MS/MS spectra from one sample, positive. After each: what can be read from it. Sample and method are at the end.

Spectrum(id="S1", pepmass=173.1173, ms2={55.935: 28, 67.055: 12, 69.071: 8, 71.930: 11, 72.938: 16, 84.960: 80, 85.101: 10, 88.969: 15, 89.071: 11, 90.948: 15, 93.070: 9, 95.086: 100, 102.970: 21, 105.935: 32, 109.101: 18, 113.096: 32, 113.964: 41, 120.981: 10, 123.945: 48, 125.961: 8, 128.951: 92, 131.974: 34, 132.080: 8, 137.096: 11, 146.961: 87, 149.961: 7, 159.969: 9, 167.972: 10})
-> Likely formula C9H16O3 ([M+H]+, ion C9H17O3+). Much of the strong signal is not assigned to this ion. Retention time: 16.3 min.

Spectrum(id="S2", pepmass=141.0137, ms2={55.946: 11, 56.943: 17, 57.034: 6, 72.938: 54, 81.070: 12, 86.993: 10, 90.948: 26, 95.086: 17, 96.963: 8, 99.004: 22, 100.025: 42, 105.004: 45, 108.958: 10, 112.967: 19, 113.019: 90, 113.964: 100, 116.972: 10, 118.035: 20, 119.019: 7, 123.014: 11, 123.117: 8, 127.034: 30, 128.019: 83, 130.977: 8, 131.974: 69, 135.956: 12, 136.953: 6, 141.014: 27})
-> Likely inorganic or metal-containing ion. This scan alone may not settle the call. Retention time: 16.3 min.

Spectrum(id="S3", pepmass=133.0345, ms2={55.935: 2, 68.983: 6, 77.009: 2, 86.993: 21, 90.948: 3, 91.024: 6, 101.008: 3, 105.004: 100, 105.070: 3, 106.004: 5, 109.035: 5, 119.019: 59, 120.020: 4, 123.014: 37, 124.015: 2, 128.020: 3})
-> Reads as magnesium adduct ion (MgC3H9O4+). Retention time: 16.3 min.

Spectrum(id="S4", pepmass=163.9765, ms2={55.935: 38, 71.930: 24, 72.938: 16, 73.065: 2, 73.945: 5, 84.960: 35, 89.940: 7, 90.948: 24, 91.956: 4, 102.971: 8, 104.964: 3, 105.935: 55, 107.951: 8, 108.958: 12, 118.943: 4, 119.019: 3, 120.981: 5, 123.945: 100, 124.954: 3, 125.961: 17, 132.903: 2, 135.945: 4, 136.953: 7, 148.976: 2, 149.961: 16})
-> Likely inorganic or metal-containing ion. Retention time: 16.3 min.

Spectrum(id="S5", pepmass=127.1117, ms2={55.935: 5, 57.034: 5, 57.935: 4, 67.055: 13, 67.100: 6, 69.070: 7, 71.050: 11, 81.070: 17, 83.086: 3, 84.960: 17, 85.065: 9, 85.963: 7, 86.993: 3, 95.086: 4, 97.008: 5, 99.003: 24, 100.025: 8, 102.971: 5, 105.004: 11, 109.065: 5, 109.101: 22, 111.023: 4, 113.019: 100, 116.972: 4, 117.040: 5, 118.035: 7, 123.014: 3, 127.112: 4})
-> Likely formula C8H14O ([M+H]+, ion C8H15O+). Much of the strong signal is not assigned to this ion. Retention time: 16.4 min.

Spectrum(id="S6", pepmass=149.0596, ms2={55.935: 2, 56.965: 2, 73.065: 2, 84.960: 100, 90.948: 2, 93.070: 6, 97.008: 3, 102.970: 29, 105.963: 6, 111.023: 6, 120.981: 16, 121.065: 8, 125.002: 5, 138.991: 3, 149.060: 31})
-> The ion is C9H9O2+. Much of the strong signal is not assigned to this ion. Retention time: 16.4 min.

Spectrum(id="S7", pepmass=308.2065, precursorCharge="1+", ms2={89.060: (29, "C4H9O2+"), 99.081: 4, 101.060: 4, 101.096: (6, "C6H13O+"), 105.069: 3, 107.070: (15, "C4H11O3+"), 111.044: (8, "C6H7O2+"), 129.055: (6, "C6H9O3+"), 145.122: (27, "C8H17O2+"), 155.070: (17, "C8H11O3+"), 157.086: (5, "C8H13O3+"), 163.133: (90, "C8H19O3+"), 164.136: 7, 173.081: 100, 174.085: 6, 217.108: 12, 255.159: (8, "C14H23O4+ (2 H2O + NH3 lost)"), 273.169: (8, "C14H25O5+ (H2O + NH3 lost)"), 277.141: 11, 291.181: (9, "C14H27O6+ (NH3 lost)")})
-> The ion is C14H30NO6+. Retention time: 16.4 min.

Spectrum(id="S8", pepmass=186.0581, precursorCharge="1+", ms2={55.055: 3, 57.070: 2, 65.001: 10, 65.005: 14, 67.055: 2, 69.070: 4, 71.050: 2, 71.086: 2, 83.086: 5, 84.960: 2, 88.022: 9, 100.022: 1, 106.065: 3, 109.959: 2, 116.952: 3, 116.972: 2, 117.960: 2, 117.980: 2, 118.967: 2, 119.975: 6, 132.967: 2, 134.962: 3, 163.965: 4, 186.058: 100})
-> Fragments with one fitting formula: 106.065 C7H8N+, 83.086 C6H11+, 71.086 C5H11+, 71.050 C4H7O+, 69.070 C5H9+, 67.055 C5H7+, 57.070 C4H9+, 55.055 C4H7+. Retention time: 16.5 min.

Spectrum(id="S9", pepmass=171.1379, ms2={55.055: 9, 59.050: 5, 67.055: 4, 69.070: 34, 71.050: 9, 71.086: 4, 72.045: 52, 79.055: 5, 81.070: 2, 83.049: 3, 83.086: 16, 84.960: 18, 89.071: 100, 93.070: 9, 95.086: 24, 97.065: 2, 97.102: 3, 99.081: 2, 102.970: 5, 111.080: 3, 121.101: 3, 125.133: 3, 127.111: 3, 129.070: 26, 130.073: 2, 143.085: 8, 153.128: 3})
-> Likely formula C10H18O2 ([M+H]+, ion C10H19O2+). Retention time: 16.5 min.

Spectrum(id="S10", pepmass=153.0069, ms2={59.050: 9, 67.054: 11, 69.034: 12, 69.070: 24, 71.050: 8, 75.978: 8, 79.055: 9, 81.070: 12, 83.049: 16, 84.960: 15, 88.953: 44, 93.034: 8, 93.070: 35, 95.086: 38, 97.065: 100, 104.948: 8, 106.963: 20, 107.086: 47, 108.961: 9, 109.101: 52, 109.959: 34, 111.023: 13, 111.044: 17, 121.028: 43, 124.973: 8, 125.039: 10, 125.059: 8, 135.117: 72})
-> No annotation. Retention time: 16.5 min.

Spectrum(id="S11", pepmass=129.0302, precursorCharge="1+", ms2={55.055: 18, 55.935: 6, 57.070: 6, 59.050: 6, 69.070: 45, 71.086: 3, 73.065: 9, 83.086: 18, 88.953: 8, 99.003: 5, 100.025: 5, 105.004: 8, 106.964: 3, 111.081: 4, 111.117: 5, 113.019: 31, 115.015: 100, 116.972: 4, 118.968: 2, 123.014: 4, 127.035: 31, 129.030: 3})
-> No annotation. Retention time: 16.5 min.

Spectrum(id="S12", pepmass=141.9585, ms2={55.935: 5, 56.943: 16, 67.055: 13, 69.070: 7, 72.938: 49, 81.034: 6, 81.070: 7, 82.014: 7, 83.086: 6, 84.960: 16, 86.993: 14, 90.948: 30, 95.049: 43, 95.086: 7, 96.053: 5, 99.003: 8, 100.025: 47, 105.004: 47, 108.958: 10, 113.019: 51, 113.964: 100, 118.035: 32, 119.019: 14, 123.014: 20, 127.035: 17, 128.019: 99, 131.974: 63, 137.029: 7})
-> Reads as iron adduct ion (FeC3H4NO2+). Retention time: 16.5 min.

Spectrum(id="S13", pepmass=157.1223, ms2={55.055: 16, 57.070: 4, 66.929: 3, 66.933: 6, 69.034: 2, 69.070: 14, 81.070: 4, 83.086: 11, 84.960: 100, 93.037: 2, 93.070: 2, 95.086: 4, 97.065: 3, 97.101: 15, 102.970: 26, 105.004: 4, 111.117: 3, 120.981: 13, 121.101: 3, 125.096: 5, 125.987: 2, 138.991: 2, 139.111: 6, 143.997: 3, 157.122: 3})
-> Likely formula C9H16O2 ([M+H]+, ion C9H17O2+). Much of the strong signal is not assigned to this ion. Retention time: 16.5 min.

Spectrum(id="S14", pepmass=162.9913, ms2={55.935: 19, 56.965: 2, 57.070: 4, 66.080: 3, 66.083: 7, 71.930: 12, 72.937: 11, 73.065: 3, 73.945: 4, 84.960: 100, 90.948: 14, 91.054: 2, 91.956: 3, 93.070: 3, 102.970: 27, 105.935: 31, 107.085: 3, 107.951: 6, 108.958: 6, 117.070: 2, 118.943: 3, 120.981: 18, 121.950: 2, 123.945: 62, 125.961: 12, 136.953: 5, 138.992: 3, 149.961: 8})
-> Likely inorganic or metal-containing ion. Retention time: 16.6 min.

Spectrum(id="S15", pepmass=139.0753, ms2={55.018: (6, "C3H3O+ (C5H8O lost)"), 55.055: (8, "C4H7+ (C4H4O2 lost)"), 65.039: (6, "C5H5+ (C3H6O2 lost)"), 67.055: (11, "C5H7+ (C3H4O2 lost)"), 69.034: (33, "C4H5O+ (C4H6O lost)"), 69.070: (29, "C5H9+ (C3H2O2 lost)"), 71.050: (55, "C4H7O+ (C4H4O lost)"), 74.931: 9, 79.055: (34, "C6H7+ (C2H4O2 lost)"), 81.070: (26, "C6H9+ (C2H2O2 lost)"), 82.074: 10, 83.049: (58, "C5H7O+ (C3H4O lost)"), 88.953: 25, 93.070: (26, "C7H9+ (CH2O2 lost)"), 95.049: (38, "C6H7O+ (C2H4O lost)"), 95.086: (16, "C7H11+ (CO2 lost)"), 97.029: (6, "C5H5O2+ (C3H6 lost)"), 97.065: (30, "C6H9O+ (C2H2O lost)"), 106.963: 6, 111.023: 23, 111.080: (7, "C7H11O+ (CO lost)"), 111.968: 9, 116.972: 9, 121.029: 100, 121.101: 36, 125.039: 24, 129.979: 5, 139.075: (41, "precursor")})
-> The ion is C8H11O2+. Retention time: 16.6 min.

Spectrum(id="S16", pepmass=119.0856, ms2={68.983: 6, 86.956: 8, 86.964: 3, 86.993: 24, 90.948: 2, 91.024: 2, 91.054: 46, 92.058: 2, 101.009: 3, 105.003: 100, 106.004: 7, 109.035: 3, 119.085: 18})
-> The ion is C9H11+. Possibly formed in the source. Much of the strong signal is not assigned to this ion. Retention time: 16.6 min.

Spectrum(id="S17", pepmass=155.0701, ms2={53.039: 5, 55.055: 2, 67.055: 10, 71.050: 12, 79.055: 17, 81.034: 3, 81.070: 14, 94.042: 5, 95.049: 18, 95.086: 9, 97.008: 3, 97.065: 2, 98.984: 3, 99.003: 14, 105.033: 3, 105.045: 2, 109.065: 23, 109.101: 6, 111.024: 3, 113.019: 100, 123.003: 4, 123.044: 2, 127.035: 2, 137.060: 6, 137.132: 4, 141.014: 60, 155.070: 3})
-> Best ion formula, uncertain: C8H11O3+. Much of the strong signal is not assigned to this ion. Retention time: 16.6 min.

Spectrum(id="S18", pepmass=223.0961, ms2={55.055: (8, "C4H7+"), 66.036: 11, 67.055: (15, "C5H7+"), 79.055: (13, "C6H7+"), 81.034: (7, "C5H5O+"), 81.070: (7, "C6H9+"), 83.086: (11, "C6H11+"), 91.055: (7, "C7H7+"), 93.070: (13, "C7H9+"), 95.050: (16, "C6H7O+"), 105.070: (9, "C8H9+"), 107.050: (7, "C7H7O+"), 107.086: (6, "C8H11+"), 111.044: (6, "C6H7O2+"), 117.070: (8, "C9H9+"), 119.086: (8, "C9H11+"), 121.065: (29, "C8H9O+"), 121.101: (6, "C9H13+"), 135.117: (11, "C10H15+ (C2O4 lost)"), 145.101: (22, "C11H13+ (CH2O4 lost)"), 147.080: (27, "C10H11O+ (C2H4O3 lost)"), 149.023: (100, "C8H5O3+ (C4H10O lost)"), 159.117: 10, 163.112: 61, 177.054: (30, "C10H9O3+ (C2H6O lost)"), 177.127: 8, 187.112: 9, 205.123: 10})
-> Tentatively Diethyl phthalate, CCOC(=O)c1ccccc1C(=O)OCC (C12H14O4, [M+H]+). Retention time: 16.6 min.
Possible structures for C12H14O4 [M+H]+ (probability): Diethyl phthalate, CCOC(=O)c1ccccc1C(=O)OCC, p=0.56; none of these, p=0.44

Spectrum(id="S19", pepmass=223.1325, precursorCharge="1+", ms2={67.055: (11, "C5H7+"), 79.055: (10, "C6H7+"), 81.034: (7, "C5H5O+"), 81.070: (8, "C6H9+"), 83.049: (5, "C5H7O+"), 83.086: (6, "C6H11+"), 91.055: (7, "C7H7+"), 93.070: (11, "C7H9+"), 95.049: (13, "C6H7O+"), 105.070: (6, "C8H9+"), 107.086: (6, "C8H11+"), 109.029: (5, "C6H5O2+"), 117.070: (6, "C9H9+"), 119.086: (8, "C9H11+"), 121.065: (27, "C8H9O+"), 121.101: (5, "C9H13+"), 135.117: (9, "C10H15+ (C3H4O3 lost)"), 145.101: (19, "C11H13+ (C2H6O3 lost)"), 147.081: (21, "C10H11O+ (C3H8O2 lost)"), 149.023: 100, 150.027: 6, 159.117: (7, "C12H15+ (CH2O2 + H2O lost)"), 163.112: (50, "C11H15O+ (C2H4O2 lost)"), 177.054: 32, 177.127: (7, "C12H17O+ (CH2O2 lost)"), 187.112: (9, "C13H15O+ (2 H2O lost)"), 205.122: (7, "C13H17O2+ (H2O lost)"), 223.132: (7, "precursor")})
-> The ion is C13H19O3+. Retention time: 16.7 min.

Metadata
Sample origin: Pavona decussata
MS platform: ThermoTM Q-ExactiveTM mass spectrometer
Preparation in this study: Coral metabolite extracts analysed by UPLC coupled to quadrupole-Orbitrap mass spectrometry (Q Exactive).
Sample metadata: material: coral
Study: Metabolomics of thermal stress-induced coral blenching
